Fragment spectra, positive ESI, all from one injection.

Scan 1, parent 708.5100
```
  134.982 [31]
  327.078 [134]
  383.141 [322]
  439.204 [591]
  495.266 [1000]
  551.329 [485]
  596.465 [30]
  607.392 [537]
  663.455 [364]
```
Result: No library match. Formula candidates: C46H66N3O3+, score 0.18. Observed at 453 s.

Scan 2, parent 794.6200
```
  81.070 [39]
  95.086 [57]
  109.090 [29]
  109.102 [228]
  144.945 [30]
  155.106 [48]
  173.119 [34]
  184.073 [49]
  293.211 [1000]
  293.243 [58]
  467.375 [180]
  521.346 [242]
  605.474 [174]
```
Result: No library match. No confident formula. Small ions: 109.102 C8H13+, 95.086 C7H11+. Observed at 405 s.

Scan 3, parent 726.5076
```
  79.054 [157] [C6H7+]
  81.070 [326] [C6H9+]
  91.054 [39]
  93.070 [227] [C7H9+]
  95.086 [281] [C7H11+]
  105.070 [37]
  107.086 [115] [C8H11+]
  109.101 [100] [C8H13+]
  121.102 [173] [C9H13+]
  135.117 [95] [C10H15+]
  149.132 [42] [C11H17+]
  169.027 [79] [C4H10O5P+]
  597.488 [1000]
  685.432 [114]
```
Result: [M+NH4]+ of C40H69O8P; a weak lead is CCC=CCC=CCC=CCCCCCCCC(=O)OC(COC(=O)CCCCCCCC=CCC=CCCCCC)COP(=O)(O)OC or something close to it. Class: Glycerophospholipids. Observed at 452 s.
Chance of each structure for C40H69O8P [M+NH4]+: CCC=CCC=CCC=CCCCCCCCC(=O)OC(COC(=O)CCCCCCCC=CCC=CCCCCC)COP(=O)(O)OC, p=0.65 | CCC=CCC=CCC=CCCCCCCCCCC(=O)OC(COC(=O)CCCCCCCC=CCC=CCCC)COP(=O)(O)OC, p=0.04 | something else, p=0.31

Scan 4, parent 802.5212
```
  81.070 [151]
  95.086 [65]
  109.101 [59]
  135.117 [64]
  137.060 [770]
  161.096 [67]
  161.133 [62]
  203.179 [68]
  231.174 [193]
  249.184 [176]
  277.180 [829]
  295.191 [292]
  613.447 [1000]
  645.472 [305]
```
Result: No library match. No confident formula. Small ions: 161.133 C12H17+, 135.117 C10H15+, 109.101 C8H13+, 95.086 C7H11+, 81.070 C6H9+. Observed at 420 s.

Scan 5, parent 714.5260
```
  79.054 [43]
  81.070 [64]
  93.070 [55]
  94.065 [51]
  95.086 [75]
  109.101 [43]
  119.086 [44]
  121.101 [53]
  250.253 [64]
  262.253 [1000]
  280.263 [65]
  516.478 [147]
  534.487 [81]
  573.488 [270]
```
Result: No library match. No confident formula. Small ions: 121.101 C9H13+, 95.086 C7H11+, 94.065 C6H8N+, 93.070 C7H9+, 81.070 C6H9+. Observed at 376 s.

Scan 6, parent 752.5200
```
  79.054 [205] [C6H7+]
  81.070 [121] [C6H9+]
  93.070 [197] [C7H9+]
  95.086 [194] [C7H11+]
  105.070 [63] [C8H9+]
  107.085 [117] [C8H11+]
  109.101 [96] [C8H13+]
  121.101 [280] [C9H13+]
  123.117 [56] [C9H15+]
  135.117 [58] [C10H15+]
  145.102 [53] [C11H13+]
  147.117 [58] [C11H15+]
  159.117 [68] [C12H15+]
  595.471 [1000]
```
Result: [M+NH4]+ of C42H71O8P; a weak lead is CCC=CCC=CCC=CCC=CCCCCC(=O)OC(COC(=O)CCCCCCCC=CCC=CCCCCCC)COP(=O)(O)OCC or something close to it. Observed at 388 s.

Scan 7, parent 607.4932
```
  79.054 [254] [C6H7+]
  81.070 [399] [C6H9+]
  93.070 [370] [C7H9+]
  95.086 [365] [C7H11+]
  107.085 [196] [C8H11+]
  121.101 [230] [C9H13+]
  135.117 [416] [C10H15+]
  151.112 [208] [C10H15O+]
  161.133 [274] [C12H17+]
  179.143 [1000] [C12H19O+]
  277.216 [742] [C18H29O2+]
  313.273 [655] [C19H37O3+]
  351.253 [271] [C21H35O4+]
  589.482 [806] [C37H65O5+]
```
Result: Ion formula probably C37H67O6+. Observed at 399 s.

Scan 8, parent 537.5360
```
  254.248 [39]
  263.256 [15]
  281.295 [321] [C18H37N2+]
  282.279 [1000] [C18H36NO+]
  299.305 [248] [C18H39N2O+]
  310.310 [14]
  537.534 [75] [C34H69N2O2+ (precursor)]
```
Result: [M+H]+ of C34H68N2O2; probably N-[2-(hexadecanoylamino)ethyl]hexadecanamide, CCCCCCCCCCCCCCCC(=O)NCCNC(=O)CCCCCCCCCCCCCCC or a near isomer. Class: Fatty Acyls. Observed at 428 s.
Chance of each structure for C34H68N2O2 [M+H]+: N-[2-(hexadecanoylamino)ethyl]hexadecanamide, CCCCCCCCCCCCCCCC(=O)NCCNC(=O)CCCCCCCCCCCCCCC, p=0.73 | 2-hexyl-N-[2-(2-hexyldecanoylamino)ethyl]decanamide, CCCCCCCCC(CCCCCC)C(=O)NCCNC(=O)C(CCCCCC)CCCCCCCC, p=0.04 | something else, p=0.23

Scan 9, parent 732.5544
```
  79.055 [31]
  81.070 [230] [C6H9+]
  83.086 [74] [C6H11+]
  85.101 [79] [C6H13+]
  93.070 [74] [C7H9+]
  95.086 [266] [C7H11+]
  97.101 [65] [C7H13+]
  109.101 [138] [C8H13+]
  123.117 [91] [C9H15+]
  169.026 [138] [C4H10O5P+]
  184.073 [80] [C5H15NO4P+]
  313.273 [56] [C19H37O3+]
  575.503 [1000] [C37H67O4+]
  603.534 [447] [C39H71O4+]
```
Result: C40H79NO8P+; most likely C40H75O8P as [M+NH4]+. No structure assigned. Class: Glycerophospholipids. Observed at 436 s.
Chance of each structure for C40H75O8P [M+NH4]+: CCCCCC=CCC=CCCCCCCCC(=O)OC(COC(=O)CCCCCCCCCCCCCCC)COP(=O)(O)OCCC, p=0.30 | CCCCCC=CCC=CCCCCCCCCCC(=O)OC(COC(=O)CCCCCCCCCCCCCCC)COP(=O)(O)OC, p=0.15 | CCCCCCCCC=CCCCCCCCC(=O)OCC(COP(=O)(O)OC)OC(=O)CCCCCCCC=CCCCCCCCC, p=0.12 | something else, p=0.43

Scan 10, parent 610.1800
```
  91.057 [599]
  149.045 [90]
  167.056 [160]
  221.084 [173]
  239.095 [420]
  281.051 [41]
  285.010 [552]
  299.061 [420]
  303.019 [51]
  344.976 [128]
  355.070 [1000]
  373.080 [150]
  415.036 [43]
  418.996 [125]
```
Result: Likely siloxane background ion. Observed at 438 s.

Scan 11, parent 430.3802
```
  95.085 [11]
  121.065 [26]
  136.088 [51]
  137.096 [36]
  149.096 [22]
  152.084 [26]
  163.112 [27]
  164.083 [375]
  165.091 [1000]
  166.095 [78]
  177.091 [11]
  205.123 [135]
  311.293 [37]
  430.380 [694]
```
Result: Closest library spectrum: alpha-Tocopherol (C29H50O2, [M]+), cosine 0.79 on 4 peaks; too weak to name it. No confident formula. Observed at 416 s.

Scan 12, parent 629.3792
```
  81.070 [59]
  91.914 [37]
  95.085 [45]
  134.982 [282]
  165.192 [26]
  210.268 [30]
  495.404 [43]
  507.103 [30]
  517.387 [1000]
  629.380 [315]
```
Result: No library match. Formula candidates: C31H59NaO9P+, score 0.24. Small ions: 81.070 C6H9+. Observed at 418 s.

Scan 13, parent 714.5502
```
  79.054 [41] [C6H7+]
  81.070 [84] [C6H9+]
  83.086 [40] [C6H11+]
  93.070 [84] [C7H9+]
  94.065 [40]
  95.086 [85] [C7H11+]
  109.101 [50] [C8H13+]
  121.101 [63] [C9H13+]
  250.254 [79] [C17H32N+]
  262.253 [1000] [C18H32N+]
  280.264 [61] [C18H34NO+]
  516.478 [166] [C34H62NO2+]
  534.488 [93] [C34H64NO3+]
  573.488 [386] [C37H65O4+]
```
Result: A weak lead: HexCer 34:2;O3, C40H75NO9, [M+H]+. Observed at 380 s.

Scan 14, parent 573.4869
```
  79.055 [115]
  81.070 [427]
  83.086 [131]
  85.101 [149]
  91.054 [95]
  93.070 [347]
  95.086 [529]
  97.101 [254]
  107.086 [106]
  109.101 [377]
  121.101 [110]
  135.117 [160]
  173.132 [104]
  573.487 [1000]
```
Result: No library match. Formula candidates: C37H65O4+, score 0.72; C32H65N2O6+, score 0.10. If C37H65O4+: peaks explained: 173.132 C13H17+, 135.117 C10H15+, 121.101 C9H13+, 109.101 C8H13+, 107.086 C8H11+, 97.101 C7H13+, 95.086 C7H11+, 93.070 C7H9+, 91.054 C7H7+, 85.101 C6H13+, 83.086 C6H11+, 81.070 C6H9+, 79.055 C6H7+. Observed at 400 s.

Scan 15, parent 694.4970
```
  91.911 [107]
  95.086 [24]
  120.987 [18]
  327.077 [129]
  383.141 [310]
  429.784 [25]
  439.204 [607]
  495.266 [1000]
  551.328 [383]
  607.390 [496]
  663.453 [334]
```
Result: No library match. Formula candidates: C43H69NO4P+, score 0.14. Precursor loses CH5N to 663.453. Observed at 453 s.

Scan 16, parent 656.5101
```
  81.070 [106] [C6H9+]
  85.101 [55] [C6H13+]
  95.085 [123] [C7H11+]
  109.101 [885] [C8H13+]
  119.086 [69] [C9H11+]
  137.060 [82] [C8H9O2+]
  155.107 [110] [C9H15O2+]
  173.117 [290] [C9H17O3+]
  277.180 [140] [C17H25O3+]
  295.190 [66] [C17H27O4+]
  313.274 [92] [C19H37O3+]
  383.243 [918] [C21H35O6+]
  467.373 [1000] [C28H51O5+]
  589.445 [137] [C36H61O6+]
```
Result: Ion formula probably C37H70NO8+. Observed at 372 s.

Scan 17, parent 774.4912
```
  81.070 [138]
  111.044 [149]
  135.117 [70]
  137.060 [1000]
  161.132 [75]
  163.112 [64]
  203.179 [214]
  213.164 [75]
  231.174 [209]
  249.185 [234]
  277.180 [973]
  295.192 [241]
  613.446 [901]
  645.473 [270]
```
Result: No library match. No confident formula. Small ions: 163.112 C11H15O+, 161.132 C12H17+, 135.117 C10H15+, 111.044 C6H7O2+, 81.070 C6H9+. Observed at 420 s.

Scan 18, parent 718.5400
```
  81.070 [236] [C6H9+]
  83.085 [62] [C6H11+]
  95.086 [329] [C7H11+]
  107.085 [36]
  109.101 [174] [C8H13+]
  123.117 [54] [C9H15+]
  147.117 [38]
  155.132 [34]
  169.026 [170] [C4H10O5P+]
  337.274 [38]
  459.513 [38]
  575.503 [1000] [C37H67O4+]
```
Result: [M+NH4]+ of C39H73O8P; a weak lead is 1-palmitoyl-2-linoleoyl-glycero-3-phosphoethanol, CCCCCC=CCC=CCCCCCCCC(=O)OC(COC(=O)CCCCCCCCCCCCCCC)COP(=O)(O)OCC or something close to it. Class: Glycerophospholipids. Observed at 419 s.
Chance of each structure for C39H73O8P [M+NH4]+: 1-palmitoyl-2-linoleoyl-glycero-3-phosphoethanol, CCCCCC=CCC=CCCCCCCCC(=O)OC(COC(=O)CCCCCCCCCCCCCCC)COP(=O)(O)OCC, p=0.65 | CCCCCC=CCC=CCCCCCCCC(=O)OCC(COP(=O)(O)OCC)OC(=O)CCCCCCCCCCCCCCC, p=0.10 | CCCCCCCC=CCCCCCCCC(=O)OCC(COP(=O)(O)OCC)OC(=O)CCCCCCCC=CCCCCCCC, p=0.03 | something else, p=0.22

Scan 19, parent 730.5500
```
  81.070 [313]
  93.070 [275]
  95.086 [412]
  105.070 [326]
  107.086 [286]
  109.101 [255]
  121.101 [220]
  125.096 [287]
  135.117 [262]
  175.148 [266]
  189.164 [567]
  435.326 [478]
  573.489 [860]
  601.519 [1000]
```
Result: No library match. No confident formula. Small ions: 135.117 C10H15+, 125.096 C8H13O+, 121.101 C9H13+, 109.101 C8H13+, 107.086 C8H11+, 105.070 C8H9+, 95.086 C7H11+, 93.070 C7H9+, 81.070 C6H9+. Observed at 441 s.

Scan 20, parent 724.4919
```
  79.054 [177] [C6H7+]
  81.070 [212] [C6H9+]
  91.054 [88] [C7H7+]
  93.070 [275] [C7H9+]
  95.086 [197] [C7H11+]
  105.070 [73] [C8H9+]
  107.086 [168] [C8H11+]
  109.101 [86] [C8H13+]
  119.086 [71] [C9H11+]
  121.101 [213] [C9H13+]
  133.101 [69] [C10H13+]
  135.117 [99] [C10H15+]
  261.221 [80] [C18H29O+]
  595.472 [1000]
```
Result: Ion formula probably C40H71NO8P+. Observed at 373 s.

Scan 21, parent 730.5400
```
  79.054 [143] [C6H7+]
  81.070 [318] [C6H9+]
  83.086 [144] [C6H11+]
  93.070 [228] [C7H9+]
  95.086 [402] [C7H11+]
  97.101 [100] [C7H13+]
  107.086 [188] [C8H11+]
  109.101 [181] [C8H13+]
  121.101 [143] [C9H13+]
  123.117 [112] [C9H15+]
  169.026 [213] [C4H10O5P+]
  184.074 [129] [C5H15NO4P+]
  573.489 [826] [C37H65O4+]
  601.519 [1000] [C39H69O4+]
```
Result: Ion formula probably C40H77NO8P+. Observed at 396 s.

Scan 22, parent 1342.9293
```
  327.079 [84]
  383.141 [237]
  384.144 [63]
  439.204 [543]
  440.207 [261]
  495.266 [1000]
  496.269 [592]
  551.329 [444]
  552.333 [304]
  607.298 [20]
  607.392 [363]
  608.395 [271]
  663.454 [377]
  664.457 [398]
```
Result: Ion formula probably C84H130NO8P2+. Another ion of the same compound would help confirm this. Observed at 454 s.

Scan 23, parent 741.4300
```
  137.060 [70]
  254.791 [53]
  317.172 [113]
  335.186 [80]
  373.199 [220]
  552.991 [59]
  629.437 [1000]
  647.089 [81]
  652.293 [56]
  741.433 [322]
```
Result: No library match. Formula candidates: C39H62N2NaO10+, score 0.30. Small ions: 137.060 C8H9O2+. Observed at 419 s.

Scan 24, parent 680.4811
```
  327.078 [113] [C18H16O4P+]
  383.142 [286] [C22H24O4P+]
  439.203 [537] [C26H32O4P+]
  495.266 [1000] [C30H40O4P+]
  551.329 [518] [C34H48O4P+]
  551.503 [30]
  607.392 [461] [C38H56O4P+]
  663.453 [233] [C42H64O4P+]
```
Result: [M+NH4]+ of C42H63O4P, probably Tris(2,4-di-tert-butylphenyl)phosphate, CC(C)(C)c1ccc(OP(=O)(Oc2ccc(C(C)(C)C)cc2C(C)(C)C)Oc2ccc(C(C)(C)C)cc2C(C)(C)C)c(C(C)(C)C)c1. Class: Organic phosphoric acids and derivatives. Observed at 452 s.
Chance of each structure for C42H63O4P [M+NH4]+: Tris(2,4-di-tert-butylphenyl)phosphate, CC(C)(C)c1ccc(OP(=O)(Oc2ccc(C(C)(C)C)cc2C(C)(C)C)Oc2ccc(C(C)(C)C)cc2C(C)(C)C)c(C(C)(C)C)c1, p=0.84 | something else, p=0.16

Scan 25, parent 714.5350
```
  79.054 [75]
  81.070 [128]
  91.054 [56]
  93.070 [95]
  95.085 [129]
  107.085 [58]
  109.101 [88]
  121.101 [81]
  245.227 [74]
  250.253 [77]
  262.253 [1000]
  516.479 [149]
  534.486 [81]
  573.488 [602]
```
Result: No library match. Formula candidates: C40H76NO7S+, score 0.10. Small ions: 121.101 C9H13+, 109.101 C8H13+, 107.085 C8H11+, 95.085 C7H11+, 93.070 C7H9+, 91.054 C7H7+, 81.070 C6H9+, 79.054 C6H7+. Observed at 381 s.

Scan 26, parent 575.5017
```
  79.054 [67] [C6H7+]
  81.070 [614] [C6H9+]
  83.086 [167] [C6H11+]
  85.102 [90] [C6H13+]
  91.913 [51]
  93.070 [88] [C7H9+]
  95.086 [745] [C7H11+]
  97.101 [76] [C7H13+]
  109.101 [243] [C8H13+]
  119.086 [86] [C9H11+]
  123.117 [178] [C9H15+]
  283.263 [57] [C18H35O2+]
  284.265 [68]
  575.503 [1000] [C37H67O4+ (precursor)]
```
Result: Ion formula probably C37H67O4+. The call may need more than this one scan. Observed at 427 s.

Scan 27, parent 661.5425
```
  79.875 [44]
  95.086 [73] [C7H11+]
  210.888 [55]
  300.299 [58]
  303.268 [107] [C21H35O+]
  313.274 [72] [C19H37O3+]
  331.262 [1000] [C22H35O2+]
  352.035 [58]
  399.839 [57]
  570.581 [76]
  661.539 [377] [C41H73O6+ (precursor)]
```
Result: Ion formula probably C41H73O6+. Observed at 420 s.

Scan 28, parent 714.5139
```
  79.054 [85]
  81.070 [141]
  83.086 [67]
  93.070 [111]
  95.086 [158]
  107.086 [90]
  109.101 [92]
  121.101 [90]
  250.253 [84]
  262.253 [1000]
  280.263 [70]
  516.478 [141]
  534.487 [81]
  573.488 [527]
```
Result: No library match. Formula candidates: C39H72NO10+, score 0.42. Small ions: 121.101 C9H13+, 109.101 C8H13+, 107.086 C8H11+, 95.086 C7H11+, 93.070 C7H9+, 83.086 C6H11+, 81.070 C6H9+, 79.054 C6H7+. Observed at 373 s.

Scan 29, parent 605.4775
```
  91.054 [118] [C7H7+]
  95.086 [112] [C7H11+]
  105.070 [106] [C8H9+]
  107.085 [125] [C8H11+]
  119.086 [128] [C9H11+]
  131.085 [104] [C10H11+]
  133.101 [134] [C10H13+]
  145.101 [60] [C11H13+]
  149.096 [55] [C10H13O+]
  219.175 [1000] [C15H23O+]
  275.200 [213] [C18H27O2+]
  313.274 [254] [C19H37O3+]
  349.237 [57] [C21H33O4+]
  587.468 [234] [C37H63O5+]
```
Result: Ion formula probably C37H65O6+. Observed at 387 s.

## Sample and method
Sample origin: Cucumis melo
MS platform: Q Exactive
Material: root, start section
Time: 5 days
Study: bacterized roots
Tags: Bacterized melon roots
